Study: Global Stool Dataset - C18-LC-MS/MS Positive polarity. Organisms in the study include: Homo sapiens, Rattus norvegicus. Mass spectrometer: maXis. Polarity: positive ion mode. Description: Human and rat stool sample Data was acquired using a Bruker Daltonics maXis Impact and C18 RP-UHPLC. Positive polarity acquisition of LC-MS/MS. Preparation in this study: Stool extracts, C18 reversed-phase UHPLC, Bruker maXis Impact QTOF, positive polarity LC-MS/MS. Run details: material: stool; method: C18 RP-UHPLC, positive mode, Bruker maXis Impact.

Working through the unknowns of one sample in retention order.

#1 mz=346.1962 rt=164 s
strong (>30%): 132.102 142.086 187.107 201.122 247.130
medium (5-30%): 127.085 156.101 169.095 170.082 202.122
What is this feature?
Ion formula probably C15H28N3O6+.
Candidates for C15H27N3O6 [M+H]+, with the chance of each: Val-Asp-Ile, CCC(C)C(NC(=O)C(CC(=O)O)NC(=O)C(N)C(C)C)C(=O)O (23%); Val-Asp-Leu, CC(C)CC(NC(=O)C(CC(=O)O)NC(=O)C(N)C(C)C)C(=O)O (10%); Leu-Asp-Val, CC(C)CC(N)C(=O)NC(CC(=O)O)C(=O)NC(C(=O)O)C(C)C (6%); other (61%)
Fragment ions: 127.085 = C6H11N2O+; 132.102 = C6H14NO2+; 142.086 = C7H12NO2+; 156.101 = C8H14NO2+; 170.082 = C8H12NO3+; 187.107 = C8H15N2O3+; 201.122 = C9H17N2O3+; 202.122 = C13H16NO+; 247.130 = C10H19N2O5+ loss of C5H9NO

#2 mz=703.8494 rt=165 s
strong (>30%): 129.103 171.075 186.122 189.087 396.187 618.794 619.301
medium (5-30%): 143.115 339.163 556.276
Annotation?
Low-mass fragments fit 129.103 C6H13N2O+.

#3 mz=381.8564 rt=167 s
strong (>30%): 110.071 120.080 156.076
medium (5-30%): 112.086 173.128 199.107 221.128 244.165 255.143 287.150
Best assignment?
Low-mass fragments fit 120.080 C8H10N+. Possible markers: 120.080 (phenylalanine immonium).

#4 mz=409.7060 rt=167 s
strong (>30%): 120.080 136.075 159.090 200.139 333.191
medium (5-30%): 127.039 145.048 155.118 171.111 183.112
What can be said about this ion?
Low-mass fragments fit 120.080 C8H10N+. Possible markers: 120.080 (phenylalanine immonium).

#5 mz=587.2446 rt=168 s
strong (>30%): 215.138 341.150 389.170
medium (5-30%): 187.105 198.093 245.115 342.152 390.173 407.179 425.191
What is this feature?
Precursor loses C6H10O5 to 425.191, C6H12O6 to 407.179.

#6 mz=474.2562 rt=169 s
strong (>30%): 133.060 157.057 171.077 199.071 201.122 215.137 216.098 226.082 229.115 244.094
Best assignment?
Ion formula probably C20H36N5O8+. This scan alone may not settle the call.
Fragment ions: 133.060 = C4H9N2O3+; 171.077 = C7H11N2O3+; 199.071 = C8H11N2O4+; 201.122 = C9H17N2O3+; 216.098 = C8H14N3O4+; 226.082 = C9H12N3O4+; 229.115 = C8H15N5O3+•

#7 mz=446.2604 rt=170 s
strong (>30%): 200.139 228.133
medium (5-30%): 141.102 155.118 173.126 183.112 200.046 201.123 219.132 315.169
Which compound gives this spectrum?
Ion formula probably C19H36N5O7+.
Candidates for C19H35N5O7 [M+H]+, with the chance of each: CCC(C)C(NC(=O)C(N)CC(N)=O)C(=O)NC(CO)C(=O)NC(CC(C)C)C(=O)O (23%); other (77%)
Fragment ions: 141.102 = C7H13N2O+; 155.118 = C8H15N2O+; 183.112 = C9H15N2O2+; 200.046 = C10H6N3O2+; 200.139 = C9H18N3O2+; 201.123 = C9H17N2O3+; 228.133 = C10H18N3O3+; 315.169 = C18H23N2O3+

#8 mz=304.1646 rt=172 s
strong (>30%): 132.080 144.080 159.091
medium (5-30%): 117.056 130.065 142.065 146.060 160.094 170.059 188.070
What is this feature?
[M+H]+ of C16H21N3O3; probably tryptophylvaline, CC(C)C(NC(=O)C(N)Cc1c[nH]c2ccccc12)C(=O)O or a near isomer. Likely class: Carboxylic acids and derivatives.
Candidates for C16H21N3O3 [M+H]+, with the chance of each: tryptophylvaline, CC(C)C(NC(=O)C(N)Cc1c[nH]c2ccccc12)C(=O)O (71%); other (29%)
Fragment ions: 130.065 = C9H8N+; 132.080 = C9H10N+; 142.065 = C10H8N+; 144.080 = C10H10N+; 146.060 = C9H8NO+; 159.091 = C10H11N2+; 170.059 = C11H8NO+; 188.070 = C11H10NO2+
